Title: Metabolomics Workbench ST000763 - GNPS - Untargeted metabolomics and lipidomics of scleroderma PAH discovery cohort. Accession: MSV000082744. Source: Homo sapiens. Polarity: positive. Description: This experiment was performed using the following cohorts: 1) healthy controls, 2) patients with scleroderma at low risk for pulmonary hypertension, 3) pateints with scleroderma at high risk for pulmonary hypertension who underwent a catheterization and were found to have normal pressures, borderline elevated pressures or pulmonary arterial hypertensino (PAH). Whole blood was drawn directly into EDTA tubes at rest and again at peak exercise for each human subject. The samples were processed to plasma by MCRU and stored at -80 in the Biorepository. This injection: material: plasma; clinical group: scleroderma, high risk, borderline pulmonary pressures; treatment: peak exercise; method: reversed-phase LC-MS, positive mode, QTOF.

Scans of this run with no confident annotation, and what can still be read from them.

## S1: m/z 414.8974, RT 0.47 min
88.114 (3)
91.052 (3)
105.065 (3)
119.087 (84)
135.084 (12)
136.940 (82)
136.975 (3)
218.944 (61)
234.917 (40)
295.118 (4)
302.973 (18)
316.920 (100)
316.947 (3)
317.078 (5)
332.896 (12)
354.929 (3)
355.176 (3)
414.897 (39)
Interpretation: Likely inorganic or metal-containing ion. A better scan would help confirm this.

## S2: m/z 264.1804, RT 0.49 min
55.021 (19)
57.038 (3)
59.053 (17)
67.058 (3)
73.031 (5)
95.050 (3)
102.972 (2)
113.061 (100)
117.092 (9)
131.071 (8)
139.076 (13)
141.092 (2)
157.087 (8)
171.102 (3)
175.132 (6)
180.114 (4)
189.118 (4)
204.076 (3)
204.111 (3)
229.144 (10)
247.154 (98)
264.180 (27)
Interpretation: C12H26NO5+; most likely C12H22O5 as [M+NH4]+. No structure assigned.
Peaks: 113.061: C6H9O2+ (C6H17NO3 lost) | 117.092: C6H13O2+ (C6H13NO3 lost) | 131.071: C6H11O3+ (C6H15NO2 lost) | 139.076: C8H11O2+ (C4H15NO3 lost) | 175.132: C9H19O3+ (C3H7NO2 lost) | 229.144: C12H21O4+ (H2O + NH3 lost) | 247.154: C12H23O5+ (NH3 lost) | 264.180: precursor

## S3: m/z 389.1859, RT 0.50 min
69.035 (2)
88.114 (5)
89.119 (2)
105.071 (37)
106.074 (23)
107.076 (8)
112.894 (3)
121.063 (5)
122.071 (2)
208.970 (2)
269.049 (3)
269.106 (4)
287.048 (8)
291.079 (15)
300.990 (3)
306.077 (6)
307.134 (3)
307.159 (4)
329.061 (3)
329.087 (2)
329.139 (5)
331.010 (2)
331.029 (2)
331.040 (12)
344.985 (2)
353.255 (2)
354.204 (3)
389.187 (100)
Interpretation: Tentative composition C24H25N2O3+.
Peaks: 105.071: C8H9+ | 291.079: C17H11N2O3+ (C7H14 lost) | 307.134: C20H19O3+ (C4H6N2 lost) | 307.159: C20H21NO2+• | 329.139: C22H19NO2+• | 389.187: precursor

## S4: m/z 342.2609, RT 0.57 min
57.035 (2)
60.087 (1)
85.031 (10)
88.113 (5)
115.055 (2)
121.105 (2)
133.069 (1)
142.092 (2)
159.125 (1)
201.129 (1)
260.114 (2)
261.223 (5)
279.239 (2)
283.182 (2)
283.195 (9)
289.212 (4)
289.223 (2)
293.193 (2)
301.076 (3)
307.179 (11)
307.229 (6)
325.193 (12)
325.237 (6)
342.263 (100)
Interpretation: Tentative composition C19H36NO4+. A better scan would help confirm this.

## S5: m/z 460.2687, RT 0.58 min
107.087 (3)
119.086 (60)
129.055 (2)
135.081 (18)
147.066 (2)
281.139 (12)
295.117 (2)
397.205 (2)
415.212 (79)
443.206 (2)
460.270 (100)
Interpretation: Tentative composition C26H38NO6+.
Peaks: 119.086: C9H11+ | 135.081: C9H11O+ | 281.139: C15H21O5+ (C11H17NO lost) | 415.212: C24H31O6+ (C2H7N lost) | 460.270: precursor

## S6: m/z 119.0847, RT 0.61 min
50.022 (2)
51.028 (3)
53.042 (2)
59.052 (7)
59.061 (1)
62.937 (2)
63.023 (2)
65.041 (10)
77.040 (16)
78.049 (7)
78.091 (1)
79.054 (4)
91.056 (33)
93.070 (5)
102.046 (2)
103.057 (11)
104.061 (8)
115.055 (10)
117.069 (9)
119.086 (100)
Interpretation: Tentative composition C9H11+. Possibly formed in the source.

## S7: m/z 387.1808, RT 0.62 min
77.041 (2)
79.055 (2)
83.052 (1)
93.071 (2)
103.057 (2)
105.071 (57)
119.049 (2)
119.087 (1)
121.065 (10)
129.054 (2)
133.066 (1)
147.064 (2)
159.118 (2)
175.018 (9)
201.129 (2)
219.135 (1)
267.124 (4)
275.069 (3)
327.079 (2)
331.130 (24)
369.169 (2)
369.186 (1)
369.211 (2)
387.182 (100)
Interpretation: [M+H]+ of C22H26O6; best candidate, uncertain: Cc1ccc(C2OC3COC(c4ccc(C)cc4)OC3C(C(O)CO)O2)cc1.
Peaks: 105.071: C8H9+ | 121.065: C8H9O+ | 267.124: C14H19O5+ (C8H8O lost) | 369.169: C22H25O5+ (H2O lost) | 387.182: precursor
Chance of each structure for C22H26O6 [M+H]+: 0.51 Cc1ccc(C2OC3COC(c4ccc(C)cc4)OC3C(C(O)CO)O2)cc1 | 0.05 Cc1ccc(C2OCC(C(O)C(O)C3COC(c4ccc(C)cc4)O3)O2)cc1 | 0.44 other

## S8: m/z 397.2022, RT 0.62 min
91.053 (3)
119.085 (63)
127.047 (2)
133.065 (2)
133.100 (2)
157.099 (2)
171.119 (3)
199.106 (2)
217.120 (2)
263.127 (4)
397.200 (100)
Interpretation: The ion is C24H29O5+. A better scan would help confirm this.
Peaks: 91.053: C7H7+ | 119.085: C9H11+ | 263.127: C15H19O4+ (C9H10O lost) | 397.200: precursor

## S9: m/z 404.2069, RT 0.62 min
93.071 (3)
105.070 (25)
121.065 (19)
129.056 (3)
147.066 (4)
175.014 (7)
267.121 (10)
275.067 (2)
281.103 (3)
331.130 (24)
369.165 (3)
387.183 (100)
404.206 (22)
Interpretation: Tentative composition C22H30NO6+.
Peaks: 105.070: C8H9+ | 121.065: C8H9O+ | 387.183: C22H27O6+ (NH3 lost) | 404.206: precursor
Chance of each structure for C22H26O6 [M+NH4]+: 0.46 Cc1ccc(C2OC3COC(c4ccc(C)cc4)OC3C(C(O)CO)O2)cc1 | 0.54 other

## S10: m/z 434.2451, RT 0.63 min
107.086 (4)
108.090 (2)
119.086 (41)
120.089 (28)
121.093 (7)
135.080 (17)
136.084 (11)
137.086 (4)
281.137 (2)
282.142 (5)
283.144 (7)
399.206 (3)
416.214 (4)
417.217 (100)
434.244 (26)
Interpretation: Tentative composition C26H32N3O3+. A better scan would help confirm this.
Peaks: 119.086: C9H11+ | 135.080: C9H11O+ | 283.144: C17H19N2O2+ (C9H13NO lost) | 417.217: C26H29N2O3+ (NH3 lost) | 434.244: precursor

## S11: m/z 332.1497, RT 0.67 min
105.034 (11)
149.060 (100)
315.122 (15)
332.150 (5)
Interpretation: [M+NH4]+ of C18H18O5, probably Diethylene glycol dibenzoate, O=C(OCCOCCOC(=O)c1ccccc1)c1ccccc1.
Peaks: 105.034: C7H5O+ benzoyl | 149.060: C9H9O2+ (piece *CCOC(=O)c1ccccc1) | 315.122: C18H19O5+ (NH3 lost) | 332.150: precursor
Chance of each structure for C18H18O5 [M+NH4]+: 0.87 Diethylene glycol dibenzoate, O=C(OCCOCCOC(=O)c1ccccc1)c1ccccc1 | 0.13 other

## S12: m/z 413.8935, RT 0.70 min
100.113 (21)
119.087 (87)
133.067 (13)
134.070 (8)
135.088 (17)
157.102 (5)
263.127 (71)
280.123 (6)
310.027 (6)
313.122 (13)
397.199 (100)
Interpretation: Likely inorganic or metal-containing ion. A better scan would help confirm this.

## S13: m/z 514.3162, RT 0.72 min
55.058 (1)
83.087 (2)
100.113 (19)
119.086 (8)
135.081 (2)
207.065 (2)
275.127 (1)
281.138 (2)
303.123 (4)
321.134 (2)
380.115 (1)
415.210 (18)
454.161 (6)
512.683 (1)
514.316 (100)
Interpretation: Fragments with one fitting formula: 119.086 C9H11+, 100.113 C6H14N+. Ranked ion formulas (unconfirmed): C30H44NO6+ 0.45. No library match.

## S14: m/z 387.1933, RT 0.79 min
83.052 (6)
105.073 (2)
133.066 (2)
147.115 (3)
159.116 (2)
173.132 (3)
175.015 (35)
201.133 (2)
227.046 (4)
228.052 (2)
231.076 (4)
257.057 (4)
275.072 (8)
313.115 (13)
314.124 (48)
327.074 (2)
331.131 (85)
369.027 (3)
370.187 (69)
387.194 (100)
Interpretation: Tentative composition C21H27N2O5+. A better scan would help confirm this.
Peaks: 227.046: C12H7N2O3+ (C9H20O2 lost) | 231.076: C12H11N2O3+ (C9H16O2 lost) | 257.057: C13H9N2O4+ (C8H18O lost) | 314.124: C17H18N2O4+• | 331.131: C17H19N2O5+ (C4H8 lost) | 387.194: precursor

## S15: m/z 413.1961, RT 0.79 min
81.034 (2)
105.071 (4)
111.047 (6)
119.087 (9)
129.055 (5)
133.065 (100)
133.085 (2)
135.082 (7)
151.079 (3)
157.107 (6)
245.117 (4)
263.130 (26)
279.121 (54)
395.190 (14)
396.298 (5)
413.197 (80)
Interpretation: C24H29O6+; most likely C24H28O6 as [M+H]+. No structure assigned.
Peaks: 119.087: C9H11+ | 129.055: C6H9O3+ | 133.065: C9H9O+ | 135.082: C9H11O+ | 263.130: C15H19O4+ (C9H10O2 lost) | 413.197: precursor
